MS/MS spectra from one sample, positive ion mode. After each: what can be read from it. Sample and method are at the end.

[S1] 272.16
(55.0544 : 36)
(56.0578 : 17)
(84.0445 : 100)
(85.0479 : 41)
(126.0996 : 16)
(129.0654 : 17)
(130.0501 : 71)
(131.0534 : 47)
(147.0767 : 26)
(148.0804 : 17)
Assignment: Small ions: 147.0767 C5H11N2O3+, 130.0501 C5H8NO3+, 129.0654 C5H9N2O2+, 84.0445 C4H6NO+, 55.0544 C4H7+. Possible markers: 84.0445 (glutamate or glutamine fragment). No confident formula. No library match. It comes off at 4.2 min.

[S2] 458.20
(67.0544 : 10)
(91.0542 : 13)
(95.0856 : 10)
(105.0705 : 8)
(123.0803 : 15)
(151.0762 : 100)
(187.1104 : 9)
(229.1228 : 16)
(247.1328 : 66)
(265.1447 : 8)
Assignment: Small ions: 123.0803 C8H11O+, 95.0856 C7H11+, 91.0542 C7H7+, 67.0544 C5H7+. No confident formula. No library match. It comes off at 4.2 min.

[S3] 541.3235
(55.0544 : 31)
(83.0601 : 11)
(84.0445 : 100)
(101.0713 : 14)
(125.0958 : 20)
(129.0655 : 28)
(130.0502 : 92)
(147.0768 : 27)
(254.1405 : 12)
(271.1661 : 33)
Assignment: Small ions: 147.0768 C5H11N2O3+, 130.0502 C5H8NO3+, 129.0655 C5H9N2O2+, 125.0958 C8H13O+, 101.0713 C4H9N2O+, 84.0445 C4H6NO+, 83.0601 C4H7N2+, 55.0544 C4H7+. Possible markers: 84.0445 (glutamate or glutamine fragment). No confident formula. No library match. It comes off at 4.2 min.

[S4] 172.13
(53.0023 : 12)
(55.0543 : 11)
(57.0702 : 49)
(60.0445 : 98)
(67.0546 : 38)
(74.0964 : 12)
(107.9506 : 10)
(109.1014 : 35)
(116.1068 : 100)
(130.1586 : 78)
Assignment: Small ions: 116.1068 C6H14NO+, 74.0964 C4H12N+. No confident formula. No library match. It comes off at 4.2 min.

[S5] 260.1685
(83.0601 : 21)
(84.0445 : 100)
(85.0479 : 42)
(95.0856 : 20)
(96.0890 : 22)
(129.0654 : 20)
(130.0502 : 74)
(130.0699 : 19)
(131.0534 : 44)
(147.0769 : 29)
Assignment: [M+H]+ of C12H22N2O4; a weak lead is 4-methylhexanoylglutamine, CCC(C)CCC(=O)NC(CCC(N)=O)C(=O)O or something close to it. Likely class: Carboxylic acids and derivatives. What was isolated is the M+1 isotope of that ion. It comes off at 4.2 min.

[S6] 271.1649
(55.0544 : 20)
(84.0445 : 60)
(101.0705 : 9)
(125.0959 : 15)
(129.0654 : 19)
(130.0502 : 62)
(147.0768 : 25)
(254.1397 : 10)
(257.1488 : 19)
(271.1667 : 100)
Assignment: Small ions: 147.0768 C5H11N2O3+, 130.0502 C5H8NO3+, 129.0654 C5H9N2O2+, 125.0959 C8H13O+, 101.0705 C4H9N2O+, 84.0445 C4H6NO+, 55.0544 C4H7+. Possible markers: 84.0445 (glutamate or glutamine fragment). No confident formula. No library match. It comes off at 4.2 min.

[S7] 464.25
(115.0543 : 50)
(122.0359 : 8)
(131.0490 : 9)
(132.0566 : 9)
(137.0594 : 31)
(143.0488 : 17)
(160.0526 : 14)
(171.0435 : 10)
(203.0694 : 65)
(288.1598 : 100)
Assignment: Small ions: 143.0488 C10H7O+, 115.0543 C9H7+. No confident formula. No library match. It comes off at 4.2 min.

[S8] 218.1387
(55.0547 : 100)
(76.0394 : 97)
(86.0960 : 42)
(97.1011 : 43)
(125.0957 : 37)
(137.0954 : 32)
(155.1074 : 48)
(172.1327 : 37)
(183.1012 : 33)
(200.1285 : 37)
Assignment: Small ions: 125.0957 C8H13O+, 97.1011 C7H13+, 86.0960 C5H12N+, 76.0394 C2H6NO2+. Possible markers: 86.0960 (leucine or isoleucine immonium). No confident formula. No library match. It comes off at 4.2 min.

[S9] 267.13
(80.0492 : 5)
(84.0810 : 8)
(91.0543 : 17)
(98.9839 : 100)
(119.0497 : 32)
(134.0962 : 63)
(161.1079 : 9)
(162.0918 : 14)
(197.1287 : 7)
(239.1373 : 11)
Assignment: Small ions: 84.0810 C5H10N+, 80.0492 C5H6N+. No confident formula. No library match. It comes off at 4.2 min.

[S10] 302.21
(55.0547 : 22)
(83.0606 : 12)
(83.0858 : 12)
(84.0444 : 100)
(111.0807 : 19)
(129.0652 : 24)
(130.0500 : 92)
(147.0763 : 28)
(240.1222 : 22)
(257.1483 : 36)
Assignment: Small ions: 111.0807 C7H11O+, 84.0444 C4H6NO+, 83.0858 C6H11+, 83.0606 C4H7N2+. Possible markers: 84.0444 (glutamate or glutamine fragment). No confident formula. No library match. It comes off at 4.2 min.

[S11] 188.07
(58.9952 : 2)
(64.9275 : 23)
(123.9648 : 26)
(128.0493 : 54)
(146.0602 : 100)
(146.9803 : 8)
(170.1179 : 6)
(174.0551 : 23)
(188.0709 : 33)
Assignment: Small ions: 128.0493 C9H6N+. No confident formula. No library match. It comes off at 4.2 min.

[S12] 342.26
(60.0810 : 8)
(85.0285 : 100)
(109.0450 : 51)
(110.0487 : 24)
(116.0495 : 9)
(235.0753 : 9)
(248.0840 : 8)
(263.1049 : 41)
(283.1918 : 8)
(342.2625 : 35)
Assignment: Small ions: 116.0495 C8H6N+, 85.0285 C4H5O2+, 60.0810 C3H10N+. Possible markers: 85.0285 (the acylcarnitine marker). No confident formula. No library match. It comes off at 4.2 min.

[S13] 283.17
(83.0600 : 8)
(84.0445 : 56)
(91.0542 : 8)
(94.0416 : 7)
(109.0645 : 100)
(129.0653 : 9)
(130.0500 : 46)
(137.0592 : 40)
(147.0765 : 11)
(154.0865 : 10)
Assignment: Small ions: 109.0645 C7H9O+, 91.0542 C7H7+, 83.0600 C4H7N2+. No confident formula. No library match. It comes off at 4.2 min.

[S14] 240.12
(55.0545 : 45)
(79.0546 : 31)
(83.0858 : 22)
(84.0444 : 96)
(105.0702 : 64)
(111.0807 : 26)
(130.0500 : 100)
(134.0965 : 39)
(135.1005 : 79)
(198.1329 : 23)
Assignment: Small ions: 130.0500 C5H8NO3+, 111.0807 C7H11O+, 84.0444 C4H6NO+, 83.0858 C6H11+, 55.0545 C4H7+. Possible markers: 84.0444 (glutamate or glutamine fragment). No confident formula. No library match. It comes off at 4.2 min.

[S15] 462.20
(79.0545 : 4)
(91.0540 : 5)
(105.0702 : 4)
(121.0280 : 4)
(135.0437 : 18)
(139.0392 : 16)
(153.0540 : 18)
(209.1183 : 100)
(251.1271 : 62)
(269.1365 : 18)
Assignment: Small ions: 139.0392 C7H7O3+, 91.0540 C7H7+. No confident formula. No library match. It comes off at 4.2 min.

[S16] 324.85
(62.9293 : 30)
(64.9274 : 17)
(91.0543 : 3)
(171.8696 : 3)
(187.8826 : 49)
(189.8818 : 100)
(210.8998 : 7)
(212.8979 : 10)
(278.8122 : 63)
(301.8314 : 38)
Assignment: Likely inorganic or metal-containing ion. It comes off at 4.2 min.

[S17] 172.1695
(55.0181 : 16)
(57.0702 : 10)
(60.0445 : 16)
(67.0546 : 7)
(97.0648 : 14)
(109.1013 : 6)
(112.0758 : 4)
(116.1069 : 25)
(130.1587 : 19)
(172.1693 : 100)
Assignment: Small ions: 130.1587 C8H20N+, 116.1069 C6H14NO+, 60.0445 C2H6NO+, 57.0702 C4H9+. No confident formula. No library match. It comes off at 4.2 min.

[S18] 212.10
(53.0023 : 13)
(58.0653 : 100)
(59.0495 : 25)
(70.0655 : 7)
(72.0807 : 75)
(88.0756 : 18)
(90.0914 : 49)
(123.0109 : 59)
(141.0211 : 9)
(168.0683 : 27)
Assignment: Small ions: 90.0914 C4H12NO+, 88.0756 C4H10NO+, 72.0807 C4H10N+, 70.0655 C4H8N+, 59.0495 C3H7O+, 58.0653 C3H8N+. No confident formula. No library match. It comes off at 4.2 min.

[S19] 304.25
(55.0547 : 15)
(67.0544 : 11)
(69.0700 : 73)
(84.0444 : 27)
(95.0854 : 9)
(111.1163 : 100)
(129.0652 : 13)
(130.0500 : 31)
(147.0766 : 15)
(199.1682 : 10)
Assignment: Small ions: 95.0854 C7H11+, 84.0444 C4H6NO+, 69.0700 C5H9+, 67.0544 C5H7+, 55.0547 C4H7+. Possible markers: 84.0444 (glutamate or glutamine fragment). No confident formula. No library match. It comes off at 4.2 min.

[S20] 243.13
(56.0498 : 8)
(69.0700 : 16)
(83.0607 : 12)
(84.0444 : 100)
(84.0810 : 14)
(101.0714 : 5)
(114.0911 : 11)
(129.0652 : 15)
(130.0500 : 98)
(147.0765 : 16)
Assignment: Small ions: 147.0765 C5H11N2O3+, 114.0911 C6H12NO+, 101.0714 C4H9N2O+, 84.0810 C5H10N+, 69.0700 C5H9+, 56.0498 C3H6N+. No confident formula. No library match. It comes off at 4.2 min.

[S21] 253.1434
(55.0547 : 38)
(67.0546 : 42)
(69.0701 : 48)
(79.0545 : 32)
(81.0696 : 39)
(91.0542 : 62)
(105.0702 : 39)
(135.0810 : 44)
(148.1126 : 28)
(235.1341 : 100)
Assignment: Small ions: 105.0702 C8H9+, 91.0542 C7H7+, 81.0696 C6H9+, 79.0545 C6H7+, 69.0701 C5H9+, 67.0546 C5H7+, 55.0547 C4H7+. Possible markers: 91.0542 (benzyl or tropylium). No confident formula. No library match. It comes off at 4.2 min.

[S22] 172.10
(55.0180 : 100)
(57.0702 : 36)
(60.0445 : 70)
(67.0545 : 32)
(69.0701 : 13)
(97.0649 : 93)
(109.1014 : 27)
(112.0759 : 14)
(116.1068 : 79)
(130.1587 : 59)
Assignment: Small ions: 109.1014 C8H13+. No confident formula. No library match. It comes off at 4.2 min.

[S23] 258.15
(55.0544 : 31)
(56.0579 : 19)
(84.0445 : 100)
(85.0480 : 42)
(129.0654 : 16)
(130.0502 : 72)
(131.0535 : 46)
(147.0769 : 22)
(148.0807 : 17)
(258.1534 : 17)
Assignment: Small ions: 84.0445 C4H6NO+, 55.0544 C4H7+. Possible markers: 84.0445 (glutamate or glutamine fragment). No confident formula. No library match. It comes off at 4.3 min.

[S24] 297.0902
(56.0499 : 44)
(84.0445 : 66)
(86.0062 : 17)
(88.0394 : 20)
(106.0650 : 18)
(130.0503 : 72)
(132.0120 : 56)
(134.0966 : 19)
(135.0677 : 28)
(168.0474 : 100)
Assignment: Small ions: 134.0966 C9H12N+, 130.0503 C5H8NO3+, 106.0650 C7H8N+, 88.0394 C3H6NO2+, 84.0445 C4H6NO+, 56.0499 C3H6N+. Possible markers: 84.0445 (glutamate or glutamine fragment). No confident formula. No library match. It comes off at 4.3 min.

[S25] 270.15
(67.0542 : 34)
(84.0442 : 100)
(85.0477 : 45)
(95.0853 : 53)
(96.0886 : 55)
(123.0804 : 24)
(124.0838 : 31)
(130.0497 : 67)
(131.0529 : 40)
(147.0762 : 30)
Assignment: Small ions: 123.0804 C8H11O+, 95.0853 C7H11+, 84.0442 C4H6NO+, 67.0542 C5H7+. Possible markers: 84.0442 (glutamate or glutamine fragment). No confident formula. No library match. It comes off at 4.3 min.

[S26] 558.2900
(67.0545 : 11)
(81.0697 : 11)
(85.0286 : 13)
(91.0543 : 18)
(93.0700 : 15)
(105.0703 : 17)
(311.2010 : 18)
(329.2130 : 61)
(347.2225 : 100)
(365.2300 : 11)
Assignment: Small ions: 105.0703 C8H9+, 93.0700 C7H9+, 91.0543 C7H7+, 85.0286 C4H5O2+, 81.0697 C6H9+, 67.0545 C5H7+. Possible markers: 91.0543 (benzyl or tropylium). No confident formula. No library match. It comes off at 4.3 min.

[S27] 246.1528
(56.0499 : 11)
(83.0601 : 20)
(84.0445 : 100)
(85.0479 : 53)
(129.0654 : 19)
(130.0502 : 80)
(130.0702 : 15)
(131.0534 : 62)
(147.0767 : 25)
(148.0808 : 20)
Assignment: [M+H]+ of C11H20N2O4; a weak lead is hexanoylglutamine, CCCCCC(=O)NC(CCC(N)=O)C(=O)O or something close to it. Likely class: Carboxylic acids and derivatives. What was isolated is the M+1 isotope of that ion. It comes off at 4.3 min.

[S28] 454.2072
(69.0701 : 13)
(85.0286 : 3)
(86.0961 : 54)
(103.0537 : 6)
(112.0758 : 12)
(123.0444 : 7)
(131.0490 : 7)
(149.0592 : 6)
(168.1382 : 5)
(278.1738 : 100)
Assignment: Small ions: 168.1382 C10H18NO+, 123.0444 C7H7O2+, 112.0758 C6H10NO+, 86.0961 C5H12N+, 69.0701 C5H9+. Possible markers: 86.0961 (leucine or isoleucine immonium). No confident formula. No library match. It comes off at 4.3 min.

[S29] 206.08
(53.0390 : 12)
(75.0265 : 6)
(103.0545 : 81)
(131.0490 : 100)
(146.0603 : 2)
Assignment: Small ions: 103.0545 C8H7+, 53.0390 C4H5+. No confident formula. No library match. It comes off at 4.3 min.

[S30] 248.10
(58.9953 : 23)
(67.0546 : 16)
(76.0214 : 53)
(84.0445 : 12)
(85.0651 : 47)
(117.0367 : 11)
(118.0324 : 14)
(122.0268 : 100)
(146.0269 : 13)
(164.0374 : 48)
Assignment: Small ions: 85.0651 C5H9O+, 84.0445 C4H6NO+, 67.0546 C5H7+. No confident formula. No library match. It comes off at 4.3 min.

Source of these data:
Organism: Homo sapiens
Instrument: Q Exactive
Study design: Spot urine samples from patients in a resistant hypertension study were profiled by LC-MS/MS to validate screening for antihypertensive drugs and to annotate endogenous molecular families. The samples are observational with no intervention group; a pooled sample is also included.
Smoking: NonSmoker
Method: pHILIC, Q Exactive, positive mode MS/MS
Extract: chloroform/methanol/water (1:3:1)
Clinical group: resistant hypertension patients
Material: urine
Title: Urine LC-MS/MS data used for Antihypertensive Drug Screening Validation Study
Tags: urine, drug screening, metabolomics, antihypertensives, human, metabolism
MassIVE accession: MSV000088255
